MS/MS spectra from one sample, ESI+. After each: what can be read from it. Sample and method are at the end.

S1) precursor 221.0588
90.9772 : 167
108.0685 : 338
185.0823 : 1234 (C10H9N4+ (HCl lost))
186.0901 : 3806 (C10H10N4+•)
221.0590 : 10000 (C10H10ClN4+ (precursor))
What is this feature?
Likely formula C10H9ClN4 ([M+H]+, ion C10H10ClN4+). (p = 0.76). tR 2.6 min.
Structure candidates for C10H9ClN4 [M+H]+, most likely first: 0.22 4-N-(6-chloropyridazin-3-yl)benzene-1,4-diamine, Nc1ccc(Nc2ccc(Cl)nn2)cc1; 0.03 Nc1ccc(Nc2nccc(Cl)n2)cc1 (in silico); 0.75 none of these

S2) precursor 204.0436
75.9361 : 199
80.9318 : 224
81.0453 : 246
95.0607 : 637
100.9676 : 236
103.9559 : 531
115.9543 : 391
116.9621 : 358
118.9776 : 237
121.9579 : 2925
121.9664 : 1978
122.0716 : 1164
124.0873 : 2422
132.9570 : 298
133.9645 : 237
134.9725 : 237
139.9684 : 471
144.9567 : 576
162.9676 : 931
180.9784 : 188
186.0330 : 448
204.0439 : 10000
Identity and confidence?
Likely inorganic or metal-containing ion. (p = 0.65). tR 6.5 min.

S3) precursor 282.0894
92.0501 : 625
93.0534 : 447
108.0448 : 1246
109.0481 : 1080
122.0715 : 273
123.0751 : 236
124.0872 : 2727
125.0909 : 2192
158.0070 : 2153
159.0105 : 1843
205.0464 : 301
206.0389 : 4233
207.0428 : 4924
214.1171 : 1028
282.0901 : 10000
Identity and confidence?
No confident formula. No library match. tR 6.5 min.

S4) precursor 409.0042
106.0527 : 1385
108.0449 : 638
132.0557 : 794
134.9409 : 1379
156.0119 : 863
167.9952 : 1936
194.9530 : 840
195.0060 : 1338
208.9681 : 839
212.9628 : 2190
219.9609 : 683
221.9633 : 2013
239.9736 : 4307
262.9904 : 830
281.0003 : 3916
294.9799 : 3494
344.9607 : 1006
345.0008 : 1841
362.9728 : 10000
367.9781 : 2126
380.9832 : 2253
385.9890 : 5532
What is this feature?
No confident formula. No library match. tR 6.9 min.

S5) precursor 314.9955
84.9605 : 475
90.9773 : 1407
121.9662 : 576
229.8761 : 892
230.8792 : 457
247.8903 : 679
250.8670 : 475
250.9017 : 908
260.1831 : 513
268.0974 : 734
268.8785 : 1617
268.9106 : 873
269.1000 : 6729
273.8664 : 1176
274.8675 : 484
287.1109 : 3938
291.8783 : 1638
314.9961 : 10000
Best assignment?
Likely inorganic or metal-containing ion. (p = 0.65). tR 7.0 min.

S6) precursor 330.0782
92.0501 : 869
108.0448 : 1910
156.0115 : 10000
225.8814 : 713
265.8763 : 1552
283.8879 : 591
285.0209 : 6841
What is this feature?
Precursor loses C2H7N to 285.0209. No confident formula. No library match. tR 7.9 min.

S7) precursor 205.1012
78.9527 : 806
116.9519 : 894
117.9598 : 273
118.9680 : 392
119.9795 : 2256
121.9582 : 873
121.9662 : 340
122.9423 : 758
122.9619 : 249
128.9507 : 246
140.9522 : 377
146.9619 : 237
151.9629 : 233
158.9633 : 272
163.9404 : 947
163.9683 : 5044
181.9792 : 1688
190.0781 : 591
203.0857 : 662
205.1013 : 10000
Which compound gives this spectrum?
Composition C16H13+; not identified further. Possibly formed in the source. tR 9.1 min.

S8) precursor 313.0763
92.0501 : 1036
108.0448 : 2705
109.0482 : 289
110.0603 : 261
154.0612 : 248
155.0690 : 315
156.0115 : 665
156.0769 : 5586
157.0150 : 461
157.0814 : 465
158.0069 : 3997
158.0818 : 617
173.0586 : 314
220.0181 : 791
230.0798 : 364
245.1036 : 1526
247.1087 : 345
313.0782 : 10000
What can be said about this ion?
Tentative formulas, best first: C12H14FN4O3S+ (84% of fragment height). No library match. tR 9.3 min.

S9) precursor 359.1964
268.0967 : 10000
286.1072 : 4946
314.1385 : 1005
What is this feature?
Ion formula probably C20H27N2O4+. Some main peaks are unassigned, so the spectrum may be mixed. tR 12.4 min.

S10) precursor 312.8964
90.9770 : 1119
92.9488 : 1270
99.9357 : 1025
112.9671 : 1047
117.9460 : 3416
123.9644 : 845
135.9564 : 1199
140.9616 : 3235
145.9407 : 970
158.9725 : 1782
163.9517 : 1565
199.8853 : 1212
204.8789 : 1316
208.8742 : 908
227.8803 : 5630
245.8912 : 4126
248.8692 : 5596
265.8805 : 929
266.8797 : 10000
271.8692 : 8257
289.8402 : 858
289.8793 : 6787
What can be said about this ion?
Likely inorganic or metal-containing ion. (p = 0.65). tR 15.1 min.

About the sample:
Mass spectrometer: Q Exactive
Run details: run type: pooled QC
Study: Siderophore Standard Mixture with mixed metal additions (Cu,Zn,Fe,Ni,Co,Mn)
Tags: metal addition, siderophore, ionophore, copper, iron, zinc
